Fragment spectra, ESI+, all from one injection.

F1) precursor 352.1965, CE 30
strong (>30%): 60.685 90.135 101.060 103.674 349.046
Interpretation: Ion formula C15H30NO8+; adduct and structure open. This scan alone may not settle the call. Some main peaks are unassigned, so the spectrum may be mixed. The spectrum may be mixed. Retention 6 s.

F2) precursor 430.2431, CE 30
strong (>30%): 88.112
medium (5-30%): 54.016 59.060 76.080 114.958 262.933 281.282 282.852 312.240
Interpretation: Low-mass fragments fit 88.112 C5H14N+, 59.060 C2H7N2+. No formula scored well. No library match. The spectrum may be mixed. Retention 8 s.

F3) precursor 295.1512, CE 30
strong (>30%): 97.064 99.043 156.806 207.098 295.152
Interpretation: Likely formula C14H24O5 ([M+Na]+, ion C14H24NaO5+). This ion alone may not settle the call. Estimated probability 0.71. The spectrum may be mixed. Retention 22 s.
Assigned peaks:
- 97.064 = C6H9O+
- 99.043 = C5H7O2+
- 207.098 = C10H16NaO3+ loss of C4H8O2
- 295.152 = precursor

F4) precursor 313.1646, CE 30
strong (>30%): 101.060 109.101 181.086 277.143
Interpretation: Best ion formula, uncertain: C16H25O6+. Estimated probability 0.64. The spectrum may be mixed. Retention 38 s.
Assigned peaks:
- 101.060 = C5H9O2+
- 109.101 = C8H13+
- 181.086 = C10H13O3+
- 277.143 = C16H21O4+ loss of 2 H2O

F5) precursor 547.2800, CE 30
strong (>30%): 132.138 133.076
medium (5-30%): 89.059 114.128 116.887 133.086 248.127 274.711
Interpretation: Low-mass fragments fit 133.076 C8H9N2+, 132.138 C7H18NO+, 89.059 C4H9O2+. No formula scored well. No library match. Retention 41 s.

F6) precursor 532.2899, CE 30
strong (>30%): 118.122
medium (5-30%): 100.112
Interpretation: Tentative formulas, best first: C29H42NO8+ 0.79. Assuming C29H42NO8+: assigned ions: 118.122 C6H16NO+, 100.112 C6H14N+. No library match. The spectrum may be mixed. Retention 41 s.

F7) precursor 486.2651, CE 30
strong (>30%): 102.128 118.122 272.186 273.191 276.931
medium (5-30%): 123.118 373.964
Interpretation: Low-mass fragments fit 118.122 C6H16NO+, 102.128 C6H16N+. No formula scored well. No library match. Retention 41 s.

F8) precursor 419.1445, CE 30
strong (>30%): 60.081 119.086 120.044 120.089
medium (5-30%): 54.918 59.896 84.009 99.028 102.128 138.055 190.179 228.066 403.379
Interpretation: Low-mass fragments fit 138.055 C7H8NO2+, 119.086 C9H11+, 102.128 C6H16N+, 60.081 C3H10N+. No formula scored well. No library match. Retention 41 s.

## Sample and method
Species: Caenorhabditis elegans
Instrument: Thermo Orbitrap ID-X Tribrid
Material: whole worms (day 1 adults)
Method: positive mode lipidomics, C18
Genotype: wild type
Medium: NGM plates with OP50, 51 mM NaCl
Time: day 1 adult
Sample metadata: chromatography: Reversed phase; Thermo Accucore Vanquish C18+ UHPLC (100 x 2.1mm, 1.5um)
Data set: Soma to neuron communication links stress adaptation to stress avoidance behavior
